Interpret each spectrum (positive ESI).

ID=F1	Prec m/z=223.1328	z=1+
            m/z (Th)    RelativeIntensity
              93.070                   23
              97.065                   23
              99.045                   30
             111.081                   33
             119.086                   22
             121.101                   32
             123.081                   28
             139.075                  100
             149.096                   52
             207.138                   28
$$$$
Ion C13H19O3+, likely [M+H]+ of C13H18O3; structure open. It comes off at 148 s.
Peak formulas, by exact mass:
149.096 C10H13O+ loss of C3H6O2
139.075 C8H11O2+ loss of C5H8O
123.081 C8H11O+ loss of C5H8O2
121.101 C9H13+ loss of C4H6O3
119.086 C9H11+ loss of C4H8O3
111.081 C7H11O+ loss of C6H8O2
99.045 C5H7O2+ loss of C8H12O
97.065 C6H9O+ loss of C7H10O2
93.070 C7H9+ loss of C6H10O3

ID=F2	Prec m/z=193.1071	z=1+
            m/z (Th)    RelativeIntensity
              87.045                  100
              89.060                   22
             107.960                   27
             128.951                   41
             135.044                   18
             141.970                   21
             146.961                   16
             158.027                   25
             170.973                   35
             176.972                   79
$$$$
Ion formula probably C8H17O5+. Some main peaks are unassigned, so the spectrum may be mixed. It comes off at 44 s.

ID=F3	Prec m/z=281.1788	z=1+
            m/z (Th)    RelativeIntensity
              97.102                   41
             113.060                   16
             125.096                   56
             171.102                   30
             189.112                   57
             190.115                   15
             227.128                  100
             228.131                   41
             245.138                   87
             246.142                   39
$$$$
Ion C12H26NO6+, likely [M+NH4]+ of C12H22O6; structure open. What was isolated is the M+1 isotope of that ion. It comes off at 175 s.

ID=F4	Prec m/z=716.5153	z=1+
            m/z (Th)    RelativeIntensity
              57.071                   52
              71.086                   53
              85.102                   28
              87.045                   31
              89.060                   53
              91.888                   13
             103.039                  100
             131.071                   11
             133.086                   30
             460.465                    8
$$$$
[M+NH4]+ of C35H70O13; a weak lead is CCCCCCCCCCCCCOCCOCCOCCOCCOCCOCCOCCOCCOCCOCCOCC(=O)O or something close to it. Likely class: Carboxylic acids and derivatives. It comes off at 357 s.
Candidates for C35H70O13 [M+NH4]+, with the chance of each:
CCCCCCCCCCCCCOCCOCCOCCOCCOCCOCCOCCOCCOCCOCCOCC(=O)O: 0.57
none of these: 0.43
Peak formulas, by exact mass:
133.086 C6H13O3+
131.071 C6H11O3+
103.039 C4H7O3+
89.060 C4H9O2+
87.045 C4H7O2+
85.102 C6H13+
71.086 C5H11+
57.071 C4H9+

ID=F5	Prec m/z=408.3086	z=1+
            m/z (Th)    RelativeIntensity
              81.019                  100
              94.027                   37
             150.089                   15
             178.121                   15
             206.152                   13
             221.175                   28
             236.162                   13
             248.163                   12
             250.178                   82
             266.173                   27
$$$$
Formula: undetermined. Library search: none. It comes off at 413 s.

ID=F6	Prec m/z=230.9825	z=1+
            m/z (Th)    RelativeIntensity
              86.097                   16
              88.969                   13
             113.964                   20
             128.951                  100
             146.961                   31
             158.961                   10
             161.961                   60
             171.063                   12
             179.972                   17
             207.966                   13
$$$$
Likely inorganic or metal-containing ion. It comes off at 20 s.

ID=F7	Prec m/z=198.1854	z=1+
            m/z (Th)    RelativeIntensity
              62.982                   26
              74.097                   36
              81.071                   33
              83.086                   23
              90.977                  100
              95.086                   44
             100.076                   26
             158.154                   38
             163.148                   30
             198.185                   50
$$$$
Ion formula C12H24NO+; adduct and structure open. A better scan would help confirm this. It comes off at 417 s.
Peak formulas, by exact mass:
198.185 precursor
163.148 C12H19+ loss of H2O + NH3
158.154 C9H20NO+ loss of C3H4
100.076 C5H10NO+ loss of C7H14
95.086 C7H11+ loss of C5H13NO
83.086 C6H11+ loss of C6H13NO
81.071 C6H9+ loss of C6H15NO
74.097 C4H12N+ loss of C8H12O

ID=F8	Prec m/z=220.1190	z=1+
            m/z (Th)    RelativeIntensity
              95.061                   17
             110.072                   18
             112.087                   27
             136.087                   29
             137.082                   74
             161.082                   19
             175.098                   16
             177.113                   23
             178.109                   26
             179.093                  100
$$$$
Ion formula probably C10H14N5O+. It comes off at 474 s.
Peak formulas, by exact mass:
179.093 C8H11N4O+ loss of C2H3N
178.109 C8H12N5+ loss of C2H2O
175.098 C9H11N4+ loss of CH3NO
161.082 C8H9N4+ loss of C2H5NO
137.082 C6H9N4+ loss of C4H5NO
136.087 C7H10N3+ loss of C3H4N2O
112.087 C5H10N3+ loss of C5H4N2O
110.072 C5H8N3+ loss of C5H6N2O
95.061 C5H7N2+ loss of C5H7N3O

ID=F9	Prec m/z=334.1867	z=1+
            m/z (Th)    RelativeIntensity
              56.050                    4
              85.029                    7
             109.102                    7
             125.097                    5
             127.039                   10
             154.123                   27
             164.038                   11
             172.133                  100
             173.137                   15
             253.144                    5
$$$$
Ion C15H28NO7+, likely [M+H]+ of C15H27NO7; structure open. It comes off at 154 s.
Peak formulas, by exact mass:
253.144 C14H21O4+ loss of CH7NO3
172.133 C9H18NO2+ loss of C6H10O5
154.123 C9H16NO+ loss of C6H12O6
127.039 C6H7O3+
125.097 C8H13O+
109.102 C8H13+
85.029 C4H5O2+
56.050 C3H6N+

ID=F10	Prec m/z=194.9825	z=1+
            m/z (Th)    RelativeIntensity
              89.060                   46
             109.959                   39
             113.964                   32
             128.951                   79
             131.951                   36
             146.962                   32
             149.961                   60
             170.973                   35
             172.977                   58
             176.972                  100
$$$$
Likely inorganic or metal-containing ion. It comes off at 83 s.

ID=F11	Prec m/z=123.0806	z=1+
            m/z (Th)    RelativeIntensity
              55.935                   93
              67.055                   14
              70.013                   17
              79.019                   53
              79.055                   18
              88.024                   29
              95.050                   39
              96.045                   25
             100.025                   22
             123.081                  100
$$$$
Ion C8H11O+, likely [M+H]+ of C8H10O; structure open. It comes off at 584 s.

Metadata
Source: Homo sapiens
MS platform: Q Exactive
Study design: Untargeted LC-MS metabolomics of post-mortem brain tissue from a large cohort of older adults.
Run details: material: brain tissue
Title: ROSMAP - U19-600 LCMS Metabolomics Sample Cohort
